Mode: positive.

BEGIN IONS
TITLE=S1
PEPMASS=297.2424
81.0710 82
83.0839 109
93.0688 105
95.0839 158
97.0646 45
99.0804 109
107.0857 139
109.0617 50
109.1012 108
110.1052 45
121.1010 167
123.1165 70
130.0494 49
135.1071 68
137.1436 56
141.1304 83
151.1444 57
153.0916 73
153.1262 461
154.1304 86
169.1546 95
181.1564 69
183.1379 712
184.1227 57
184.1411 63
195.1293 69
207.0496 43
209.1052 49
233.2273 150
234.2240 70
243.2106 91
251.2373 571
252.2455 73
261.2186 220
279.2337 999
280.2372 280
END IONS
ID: Ion C18H33O3+, likely [M+H]+ of C18H32O3; structure open. Confidence 0.84. Elutes at 6.2 min.
Peaks: 93.0688 C7H9+; 97.0646 C6H9O+; 99.0804 C6H11O+ (loss of C12H22O2); 107.0857 C8H11+ (loss of C10H22O3); 109.1012 C8H13+ (loss of C10H20O3); 121.1010 C9H13+ (loss of C9H20O3); 123.1165 C9H15+ (loss of C9H18O3); 153.0916 C9H13O2+ (loss of C9H20O); 153.1262 C10H17O+ (loss of C8H16O2); 183.1379 C11H19O2+ (loss of C7H14O); 243.2106 C18H27+ (loss of 3 H2O); 251.2373 C17H31O+ (loss of CH2O2)

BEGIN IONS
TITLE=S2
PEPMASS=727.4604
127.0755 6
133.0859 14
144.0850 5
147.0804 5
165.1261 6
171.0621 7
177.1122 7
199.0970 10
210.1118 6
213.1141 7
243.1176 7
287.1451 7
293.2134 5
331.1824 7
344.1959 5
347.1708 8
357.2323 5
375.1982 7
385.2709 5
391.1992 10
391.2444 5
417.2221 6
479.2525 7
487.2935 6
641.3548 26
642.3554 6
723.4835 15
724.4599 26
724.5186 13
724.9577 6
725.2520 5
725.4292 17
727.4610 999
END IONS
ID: Best ion formula, uncertain: C39H67O12+. A better scan would help confirm this. Elutes at 6.2 min.

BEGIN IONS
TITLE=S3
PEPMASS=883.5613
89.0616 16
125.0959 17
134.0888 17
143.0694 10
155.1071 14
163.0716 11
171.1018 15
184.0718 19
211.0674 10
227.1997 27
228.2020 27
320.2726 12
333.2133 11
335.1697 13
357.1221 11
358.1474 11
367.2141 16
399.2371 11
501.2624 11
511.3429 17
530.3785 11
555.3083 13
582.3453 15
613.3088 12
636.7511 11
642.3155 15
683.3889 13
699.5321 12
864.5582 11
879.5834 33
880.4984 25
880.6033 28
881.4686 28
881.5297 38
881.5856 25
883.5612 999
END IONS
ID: By mass alone: 171.1018 C9H15O3+, 125.0959 C8H13O+. No confident formula. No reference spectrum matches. Elutes at 6.1 min.

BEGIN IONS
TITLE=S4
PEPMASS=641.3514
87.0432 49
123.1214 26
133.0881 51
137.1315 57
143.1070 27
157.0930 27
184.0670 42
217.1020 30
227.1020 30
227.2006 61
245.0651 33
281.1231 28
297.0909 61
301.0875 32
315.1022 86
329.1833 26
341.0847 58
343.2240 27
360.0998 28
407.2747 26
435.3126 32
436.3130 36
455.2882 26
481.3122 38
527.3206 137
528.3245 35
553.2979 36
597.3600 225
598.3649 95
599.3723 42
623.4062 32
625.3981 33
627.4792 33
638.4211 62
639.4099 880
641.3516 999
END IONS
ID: The ion is C31H54NaO12+. A better scan would help confirm this. Elutes at 6.2 min.

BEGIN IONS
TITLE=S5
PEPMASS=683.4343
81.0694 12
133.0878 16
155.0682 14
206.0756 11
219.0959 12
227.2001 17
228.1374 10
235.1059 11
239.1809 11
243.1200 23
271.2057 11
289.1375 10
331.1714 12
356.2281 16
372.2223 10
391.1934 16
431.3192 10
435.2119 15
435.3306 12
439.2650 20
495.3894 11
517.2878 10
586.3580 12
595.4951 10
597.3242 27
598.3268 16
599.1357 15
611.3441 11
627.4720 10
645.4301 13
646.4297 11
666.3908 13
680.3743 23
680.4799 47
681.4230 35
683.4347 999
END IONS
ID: Best ion formula, uncertain: C37H63O11+. A better scan would help confirm this. Elutes at 6.2 min.

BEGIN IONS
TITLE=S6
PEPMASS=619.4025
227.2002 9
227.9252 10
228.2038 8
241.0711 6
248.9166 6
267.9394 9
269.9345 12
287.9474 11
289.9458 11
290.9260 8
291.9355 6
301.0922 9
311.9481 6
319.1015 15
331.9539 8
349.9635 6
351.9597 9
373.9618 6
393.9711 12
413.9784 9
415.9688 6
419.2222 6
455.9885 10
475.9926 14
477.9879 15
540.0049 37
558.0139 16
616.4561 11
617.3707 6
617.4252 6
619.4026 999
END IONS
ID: Best ion formula, uncertain: C30H60NaO11+. A better scan would help confirm this. Elutes at 6.1 min.

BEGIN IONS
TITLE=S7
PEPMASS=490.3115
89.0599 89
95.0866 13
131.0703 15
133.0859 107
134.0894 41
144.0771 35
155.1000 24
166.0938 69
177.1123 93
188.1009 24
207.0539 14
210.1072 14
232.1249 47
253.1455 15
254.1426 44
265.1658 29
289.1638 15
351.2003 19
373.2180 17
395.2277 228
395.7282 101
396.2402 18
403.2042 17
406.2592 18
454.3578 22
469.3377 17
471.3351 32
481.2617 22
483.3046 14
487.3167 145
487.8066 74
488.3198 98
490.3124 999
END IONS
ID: By mass alone: 133.0859 C6H13O3+, 131.0703 C6H11O3+, 89.0599 C4H9O2+. Often a marker: 133.0859 (polyethylene glycol unit), 89.0599 (polyethylene glycol unit); isomers are possible. No confident formula. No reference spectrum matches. Elutes at 6.2 min.

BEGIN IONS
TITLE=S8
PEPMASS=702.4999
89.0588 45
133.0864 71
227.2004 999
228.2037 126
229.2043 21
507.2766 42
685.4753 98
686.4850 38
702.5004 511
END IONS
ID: [M+NH4]+ of C34H68O13; probably CCCCCCCCCCCC(=O)OCCOCCOCCOCCOCCOCCOCCOCCOCCOCCOCCO or a near isomer. Likely class: Fatty Acyls. Confidence 0.75. Elutes at 6.1 min.
Structure candidates for C34H68O13 [M+NH4]+, most likely first: CCCCCCCCCCCC(=O)OCCOCCOCCOCCOCCOCCOCCOCCOCCOCCOCCO, p=0.75; none of these, p=0.25
Peaks: 89.0588 C4H9O2+; 133.0864 C6H13O3+; 227.2004 C14H27O2+; 702.5004 C34H72NO13+ (precursor)

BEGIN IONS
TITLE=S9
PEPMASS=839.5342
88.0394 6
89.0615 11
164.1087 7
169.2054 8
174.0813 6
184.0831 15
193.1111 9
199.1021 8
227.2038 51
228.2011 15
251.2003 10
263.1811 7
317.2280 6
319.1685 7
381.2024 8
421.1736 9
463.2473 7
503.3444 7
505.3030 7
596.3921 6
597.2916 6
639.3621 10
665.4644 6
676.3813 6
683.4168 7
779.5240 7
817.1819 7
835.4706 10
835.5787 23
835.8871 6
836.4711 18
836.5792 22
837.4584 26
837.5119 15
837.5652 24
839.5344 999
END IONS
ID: Best ion formula, uncertain: C40H80NaO16+. Another ion of the same compound would help confirm this. Elutes at 6.1 min.

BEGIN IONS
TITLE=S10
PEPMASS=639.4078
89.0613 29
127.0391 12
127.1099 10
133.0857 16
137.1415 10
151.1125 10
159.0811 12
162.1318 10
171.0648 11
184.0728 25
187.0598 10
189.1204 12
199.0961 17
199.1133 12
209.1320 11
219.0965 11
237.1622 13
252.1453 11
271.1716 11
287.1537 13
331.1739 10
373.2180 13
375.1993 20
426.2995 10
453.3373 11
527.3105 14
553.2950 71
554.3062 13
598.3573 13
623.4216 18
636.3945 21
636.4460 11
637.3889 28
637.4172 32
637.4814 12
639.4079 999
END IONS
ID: By mass alone: 171.0648 C8H11O4+, 133.0857 C6H13O3+, 127.0391 C6H7O3+. Often a marker: 133.0857 (polyethylene glycol unit); isomers are possible. No confident formula. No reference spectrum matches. Elutes at 6.2 min.

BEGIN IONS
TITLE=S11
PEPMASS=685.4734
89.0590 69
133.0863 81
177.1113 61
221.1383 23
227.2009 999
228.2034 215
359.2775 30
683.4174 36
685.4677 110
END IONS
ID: [M+H]+ of C34H68O13; probably CCCCCCCCCCCC(=O)OCCOCCOCCOCCOCCOCCOCCOCCOCCOCCOCCO or a near isomer. Likely class: Fatty Acyls. Confidence 0.73. Elutes at 6.1 min.
Structure candidates for C34H68O13 [M+H]+, most likely first: CCCCCCCCCCCC(=O)OCCOCCOCCOCCOCCOCCOCCOCCOCCOCCOCCO, p=0.73; none of these, p=0.27
Peaks: 89.0590 C4H9O2+; 133.0863 C6H13O3+; 177.1113 C8H17O4+; 227.2009 C14H27O2+; 685.4677 C34H69O13+ (precursor)

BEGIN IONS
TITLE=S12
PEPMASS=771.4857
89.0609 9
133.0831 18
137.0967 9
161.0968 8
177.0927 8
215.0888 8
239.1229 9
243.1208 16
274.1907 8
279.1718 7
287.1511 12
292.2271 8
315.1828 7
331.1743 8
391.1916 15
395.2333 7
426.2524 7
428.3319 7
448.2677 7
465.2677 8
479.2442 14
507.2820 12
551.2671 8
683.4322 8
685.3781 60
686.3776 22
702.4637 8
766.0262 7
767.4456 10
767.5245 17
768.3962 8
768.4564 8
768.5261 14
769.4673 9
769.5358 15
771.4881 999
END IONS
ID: Best ion formula, uncertain: C41H71O13+. A better scan would help confirm this. Elutes at 6.2 min.

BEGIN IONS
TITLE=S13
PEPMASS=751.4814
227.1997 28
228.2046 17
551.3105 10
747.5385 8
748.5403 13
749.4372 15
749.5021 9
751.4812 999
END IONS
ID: [M+Na]+ of C36H72O14; a weak lead is CCCCCCCCCCCC(=O)OCCOCCOCCOCCOCCOCCOCCOCCOCCOCCOCCOCCO or something close to it. Elutes at 6.1 min.

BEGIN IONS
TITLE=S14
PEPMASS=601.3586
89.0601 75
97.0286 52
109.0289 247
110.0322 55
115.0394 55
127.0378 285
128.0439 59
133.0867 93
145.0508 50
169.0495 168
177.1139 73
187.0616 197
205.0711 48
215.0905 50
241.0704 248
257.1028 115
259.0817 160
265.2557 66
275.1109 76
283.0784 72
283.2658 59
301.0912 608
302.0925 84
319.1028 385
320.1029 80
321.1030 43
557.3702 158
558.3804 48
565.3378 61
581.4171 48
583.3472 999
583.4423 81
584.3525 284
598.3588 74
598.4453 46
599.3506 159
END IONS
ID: Precursor loses H2O to 583.3472. By mass alone: 169.0495 C8H9O4+, 97.0286 C5H5O2+. No confident formula. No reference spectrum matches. Elutes at 6.2 min.

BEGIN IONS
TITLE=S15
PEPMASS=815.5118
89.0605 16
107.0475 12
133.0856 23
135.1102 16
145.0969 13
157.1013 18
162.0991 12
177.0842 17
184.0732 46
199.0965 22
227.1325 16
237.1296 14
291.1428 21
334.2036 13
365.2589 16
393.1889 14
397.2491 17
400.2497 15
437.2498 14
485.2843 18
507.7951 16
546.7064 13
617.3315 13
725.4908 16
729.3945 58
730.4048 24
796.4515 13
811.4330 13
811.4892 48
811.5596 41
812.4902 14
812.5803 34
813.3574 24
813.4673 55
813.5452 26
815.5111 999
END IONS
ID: By mass alone: 157.1013 C12H13+, 145.0969 C6H13N2O2+, 133.0856 C6H13O3+. Often a marker: 133.0856 (polyethylene glycol unit); isomers are possible. No confident formula. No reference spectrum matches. Elutes at 6.2 min.

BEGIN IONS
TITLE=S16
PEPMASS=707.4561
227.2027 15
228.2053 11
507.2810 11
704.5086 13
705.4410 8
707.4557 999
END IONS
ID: Best ion formula, uncertain: C34H68NaO13+. A better scan would help confirm this. Elutes at 6.1 min.
